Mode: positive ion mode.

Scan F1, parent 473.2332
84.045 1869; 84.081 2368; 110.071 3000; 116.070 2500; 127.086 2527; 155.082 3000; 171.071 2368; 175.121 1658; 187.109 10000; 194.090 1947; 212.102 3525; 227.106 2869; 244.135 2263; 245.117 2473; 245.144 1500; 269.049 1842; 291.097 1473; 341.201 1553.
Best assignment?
Low-mass fragments fit 155.082 C7H11N2O2+, 116.070 C5H10NO2+, 110.071 C5H8N3+, 84.081 C5H10N+. Commonly read as 110.071 (histidine immonium), 84.081 (lysine or pipecolate immonium), though other structures fit. Observed at 1.1 min.

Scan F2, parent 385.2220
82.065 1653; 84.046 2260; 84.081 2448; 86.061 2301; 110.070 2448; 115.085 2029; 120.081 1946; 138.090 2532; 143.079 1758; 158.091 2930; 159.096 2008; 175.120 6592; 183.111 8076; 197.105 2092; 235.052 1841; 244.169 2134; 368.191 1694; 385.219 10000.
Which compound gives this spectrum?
Low-mass fragments fit 120.081 C8H10N+, 86.061 C4H8NO+, 84.081 C5H10N+, 82.065 C5H8N+. Commonly read as 120.081 (phenylalanine immonium), 84.081 (lysine or pipecolate immonium), though other structures fit. Observed at 1.1 min.

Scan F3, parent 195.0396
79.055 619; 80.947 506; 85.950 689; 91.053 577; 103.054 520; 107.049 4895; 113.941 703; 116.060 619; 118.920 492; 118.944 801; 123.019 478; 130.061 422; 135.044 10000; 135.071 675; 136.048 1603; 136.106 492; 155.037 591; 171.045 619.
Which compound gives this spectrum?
Ranked ion formulas (unconfirmed): C8H7N2O4+ (39% of fragment height). Observed at 3.5 min.

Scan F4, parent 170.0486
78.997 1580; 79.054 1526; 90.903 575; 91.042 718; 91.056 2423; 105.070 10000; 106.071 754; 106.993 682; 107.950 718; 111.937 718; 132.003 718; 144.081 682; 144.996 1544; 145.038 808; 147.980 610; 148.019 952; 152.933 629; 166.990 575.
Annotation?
Low-mass fragments fit 105.070 C8H9+, 79.054 C6H7+. Observed at 3.5 min.

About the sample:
Sample origin: Peptostreptococcus anaerobius
Mass spectrometer: maXis
Method: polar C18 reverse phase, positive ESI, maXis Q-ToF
Strain: Peptostreptococcus sp. CC14N
Extract: methanol
Medium: fecal culture medium with bile salts
Time: 72 h anaerobic incubation
Material: bacterial culture
Title: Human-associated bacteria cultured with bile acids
